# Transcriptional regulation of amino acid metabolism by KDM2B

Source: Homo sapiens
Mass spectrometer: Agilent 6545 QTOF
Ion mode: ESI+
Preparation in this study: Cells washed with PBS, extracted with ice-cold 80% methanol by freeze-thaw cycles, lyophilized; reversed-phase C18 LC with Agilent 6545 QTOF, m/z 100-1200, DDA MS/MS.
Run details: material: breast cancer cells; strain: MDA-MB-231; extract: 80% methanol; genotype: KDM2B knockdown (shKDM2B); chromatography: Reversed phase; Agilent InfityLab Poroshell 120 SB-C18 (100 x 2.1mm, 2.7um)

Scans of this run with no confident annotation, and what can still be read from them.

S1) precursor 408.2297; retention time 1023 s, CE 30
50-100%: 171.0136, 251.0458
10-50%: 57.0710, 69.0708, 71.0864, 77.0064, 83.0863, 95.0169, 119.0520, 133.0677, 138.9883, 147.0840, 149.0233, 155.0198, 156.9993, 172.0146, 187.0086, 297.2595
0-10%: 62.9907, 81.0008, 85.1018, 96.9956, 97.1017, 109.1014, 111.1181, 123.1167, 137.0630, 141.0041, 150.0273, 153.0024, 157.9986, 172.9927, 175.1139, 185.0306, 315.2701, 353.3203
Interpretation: By mass alone: 109.1014 C8H13+, 97.1017 C7H13+, 85.1018 C6H13+, 83.0863 C6H11+.

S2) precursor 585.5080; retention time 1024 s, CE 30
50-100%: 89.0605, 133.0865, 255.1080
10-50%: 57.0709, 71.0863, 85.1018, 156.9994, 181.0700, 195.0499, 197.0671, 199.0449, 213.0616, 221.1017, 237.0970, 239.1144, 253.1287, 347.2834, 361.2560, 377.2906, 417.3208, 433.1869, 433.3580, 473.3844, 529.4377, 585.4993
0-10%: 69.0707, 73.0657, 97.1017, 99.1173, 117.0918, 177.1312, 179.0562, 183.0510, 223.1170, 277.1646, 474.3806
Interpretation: By mass alone: 133.0865 C6H13O3+, 117.0918 C6H13O2+, 99.1173 C7H15+, 97.1017 C7H13+, 89.0605 C4H9O2+, 85.1018 C6H13+, 71.0863 C5H11+, 69.0707 C5H9+. Often a marker: 133.0865 (polyethylene glycol unit), 89.0605 (polyethylene glycol unit); isomers are possible.

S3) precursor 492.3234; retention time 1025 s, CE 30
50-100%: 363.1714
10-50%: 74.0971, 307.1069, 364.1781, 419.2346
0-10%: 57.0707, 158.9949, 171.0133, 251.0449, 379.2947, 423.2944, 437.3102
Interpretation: Peaks explained: 419.2346 C24H36O4P+, 57.0707 C4H9+. Ion formula probably C28H47NO4P+.

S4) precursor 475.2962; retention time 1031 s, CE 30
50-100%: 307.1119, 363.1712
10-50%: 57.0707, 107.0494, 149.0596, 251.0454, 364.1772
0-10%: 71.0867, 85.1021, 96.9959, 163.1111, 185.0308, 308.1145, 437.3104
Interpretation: Fragments: 107.0494 C7H7O+, 57.0707 C4H9+. Ion C28H44O4P+, likely [M+H]+ of C28H43O4P; structure open.

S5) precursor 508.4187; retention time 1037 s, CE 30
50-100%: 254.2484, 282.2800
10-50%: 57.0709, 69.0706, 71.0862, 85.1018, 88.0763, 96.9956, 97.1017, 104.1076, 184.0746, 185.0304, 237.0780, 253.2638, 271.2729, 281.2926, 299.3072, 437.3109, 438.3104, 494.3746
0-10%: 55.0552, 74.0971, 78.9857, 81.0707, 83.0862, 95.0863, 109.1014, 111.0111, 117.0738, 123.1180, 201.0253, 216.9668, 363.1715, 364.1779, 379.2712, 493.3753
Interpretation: By mass alone: 109.1014 C8H13+, 104.1076 C5H14NO+, 97.1017 C7H13+, 88.0763 C4H10NO+, 85.1018 C6H13+, 83.0862 C6H11+, 71.0862 C5H11+, 69.0706 C5H9+. Often a marker: 104.1076 (choline); isomers are possible.

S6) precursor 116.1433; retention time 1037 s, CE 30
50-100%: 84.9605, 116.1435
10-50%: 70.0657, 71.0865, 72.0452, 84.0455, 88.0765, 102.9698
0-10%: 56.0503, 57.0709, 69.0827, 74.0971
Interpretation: Losses from the precursor: C2H7N to 71.0865. Ion formula probably C7H18N+. The call may need more than this one scan. Some main peaks are unassigned, so the spectrum may be mixed.

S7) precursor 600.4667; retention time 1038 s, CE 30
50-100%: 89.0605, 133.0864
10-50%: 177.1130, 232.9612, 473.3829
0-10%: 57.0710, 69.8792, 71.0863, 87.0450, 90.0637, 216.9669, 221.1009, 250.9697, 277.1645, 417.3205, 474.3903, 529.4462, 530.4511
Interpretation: Fragments: 177.1130 C8H17O4+, 133.0864 C6H13O3+, 89.0605 C4H9O2+. [M+NH4]+ of C30H62O10; probably Polidocanol, CCCCCCCCCCCCOCCOCCOCCOCCOCCOCCOCCOCCOCCO or a near isomer. Likely class: Organooxygen compounds. Confidence 0.83.
Structure candidates for C30H62O10 [M+NH4]+, most likely first: Polidocanol, CCCCCCCCCCCCOCCOCCOCCOCCOCCOCCOCCOCCOCCO, p=0.83 | none of these, p=0.17

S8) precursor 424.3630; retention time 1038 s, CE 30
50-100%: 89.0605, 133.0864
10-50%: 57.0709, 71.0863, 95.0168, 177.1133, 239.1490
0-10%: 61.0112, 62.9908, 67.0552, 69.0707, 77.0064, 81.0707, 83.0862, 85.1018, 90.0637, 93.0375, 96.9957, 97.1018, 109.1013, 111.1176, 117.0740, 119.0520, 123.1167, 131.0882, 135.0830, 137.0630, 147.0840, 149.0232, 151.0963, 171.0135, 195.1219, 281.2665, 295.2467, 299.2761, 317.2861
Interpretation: [M+NH4]+ of C22H46O6; a weak lead is Laureth-5, CCCCCCCCCCCCOCCOCCOCCOCCOCCO or something close to it. Likely class: Organooxygen compounds. Confidence 0.65.
Structure candidates for C22H46O6 [M+NH4]+, most likely first: Laureth-5, CCCCCCCCCCCCOCCOCCOCCOCCOCCO, p=0.65 | CCCCCC(C)CCCCCOCCOCCOCCOCCOCCO, p=0.07 | CCCCCCCCC(C)CCOCCOCCOCCOCCOCCO, p=0.06 | CCCCCCC(C)CCCCOCCOCCOCCOCCOCCO, p=0.03 | none of these, p=0.19

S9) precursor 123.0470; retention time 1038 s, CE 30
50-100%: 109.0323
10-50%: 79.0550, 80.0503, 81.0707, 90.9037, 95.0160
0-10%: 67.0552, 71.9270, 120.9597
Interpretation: Losses from the precursor: C2H4 to 95.0160. Ranked ion formulas (unconfirmed): C4H11O2S+ (37% of fragment height).

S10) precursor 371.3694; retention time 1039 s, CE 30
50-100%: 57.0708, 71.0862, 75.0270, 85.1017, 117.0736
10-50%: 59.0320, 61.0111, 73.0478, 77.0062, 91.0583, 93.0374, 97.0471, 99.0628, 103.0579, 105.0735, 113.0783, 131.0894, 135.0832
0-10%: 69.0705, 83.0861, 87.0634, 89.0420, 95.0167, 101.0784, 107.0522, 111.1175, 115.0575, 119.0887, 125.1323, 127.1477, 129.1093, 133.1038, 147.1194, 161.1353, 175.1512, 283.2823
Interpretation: By mass alone: 111.1175 C8H15+, 85.1017 C6H13+, 83.0861 C6H11+, 71.0862 C5H11+, 69.0705 C5H9+.

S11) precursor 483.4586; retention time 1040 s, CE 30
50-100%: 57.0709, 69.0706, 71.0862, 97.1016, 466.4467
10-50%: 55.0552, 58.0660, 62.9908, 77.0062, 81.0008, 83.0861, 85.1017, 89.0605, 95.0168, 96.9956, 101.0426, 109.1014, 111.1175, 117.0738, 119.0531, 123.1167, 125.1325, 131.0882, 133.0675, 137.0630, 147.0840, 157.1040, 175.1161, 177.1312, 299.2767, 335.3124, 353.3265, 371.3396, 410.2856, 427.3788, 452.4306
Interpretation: By mass alone: 111.1175 C8H15+, 109.1014 C8H13+, 97.1016 C7H13+, 89.0605 C4H9O2+, 85.1017 C6H13+, 83.0861 C6H11+, 71.0862 C5H11+, 69.0706 C5H9+. Often a marker: 89.0605 (polyethylene glycol unit); isomers are possible.

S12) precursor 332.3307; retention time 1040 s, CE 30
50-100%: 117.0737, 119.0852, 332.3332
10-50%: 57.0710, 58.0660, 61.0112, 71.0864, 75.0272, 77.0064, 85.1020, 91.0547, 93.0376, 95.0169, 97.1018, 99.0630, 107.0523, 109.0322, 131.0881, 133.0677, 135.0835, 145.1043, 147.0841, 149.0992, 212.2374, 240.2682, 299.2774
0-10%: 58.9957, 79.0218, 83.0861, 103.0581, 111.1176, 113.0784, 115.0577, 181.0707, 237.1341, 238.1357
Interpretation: Ion C23H42N+, likely [M]+ of C23H42N; structure open. Some main peaks are unassigned, so the spectrum may be mixed.

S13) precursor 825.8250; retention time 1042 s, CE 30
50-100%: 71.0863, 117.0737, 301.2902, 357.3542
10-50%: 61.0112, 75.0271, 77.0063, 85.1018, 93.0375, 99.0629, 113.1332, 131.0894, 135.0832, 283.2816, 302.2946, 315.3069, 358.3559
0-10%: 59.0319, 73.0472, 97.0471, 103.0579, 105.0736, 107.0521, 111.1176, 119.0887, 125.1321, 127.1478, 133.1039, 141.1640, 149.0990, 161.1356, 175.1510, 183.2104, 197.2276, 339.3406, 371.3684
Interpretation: By mass alone: 141.1640 C10H21+, 113.1332 C8H17+, 111.1176 C8H15+, 85.1018 C6H13+, 71.0863 C5H11+.

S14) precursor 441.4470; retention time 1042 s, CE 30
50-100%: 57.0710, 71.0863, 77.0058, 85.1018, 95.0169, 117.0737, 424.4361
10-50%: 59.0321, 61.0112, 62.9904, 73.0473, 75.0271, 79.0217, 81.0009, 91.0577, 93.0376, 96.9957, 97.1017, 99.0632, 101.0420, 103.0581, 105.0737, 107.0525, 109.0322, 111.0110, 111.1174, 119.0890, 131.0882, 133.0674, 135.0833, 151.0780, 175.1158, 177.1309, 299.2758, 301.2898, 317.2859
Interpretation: By mass alone: 111.1174 C8H15+, 97.1017 C7H13+, 85.1018 C6H13+, 71.0863 C5H11+.

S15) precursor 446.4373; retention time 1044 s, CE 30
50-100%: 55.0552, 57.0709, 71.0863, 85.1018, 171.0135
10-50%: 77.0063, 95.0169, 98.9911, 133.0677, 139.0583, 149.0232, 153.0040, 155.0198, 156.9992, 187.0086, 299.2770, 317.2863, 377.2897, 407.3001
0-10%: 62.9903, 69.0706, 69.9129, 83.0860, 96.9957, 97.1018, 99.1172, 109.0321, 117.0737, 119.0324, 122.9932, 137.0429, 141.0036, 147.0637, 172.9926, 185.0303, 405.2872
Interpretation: By mass alone: 99.1172 C7H15+, 97.1018 C7H13+, 85.1018 C6H13+, 83.0860 C6H11+, 71.0863 C5H11+, 69.0706 C5H9+.

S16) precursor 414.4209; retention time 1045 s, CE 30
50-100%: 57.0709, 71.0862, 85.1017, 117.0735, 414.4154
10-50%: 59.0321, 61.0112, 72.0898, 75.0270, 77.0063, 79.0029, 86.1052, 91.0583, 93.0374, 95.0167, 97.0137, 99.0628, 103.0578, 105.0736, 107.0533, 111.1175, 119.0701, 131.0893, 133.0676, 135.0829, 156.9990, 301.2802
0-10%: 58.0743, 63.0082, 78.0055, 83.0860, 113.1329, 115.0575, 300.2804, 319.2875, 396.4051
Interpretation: By mass alone: 119.0701 C5H11O3+, 113.1329 C8H17+, 111.1175 C8H15+, 85.1017 C6H13+, 83.0860 C6H11+, 71.0862 C5H11+.
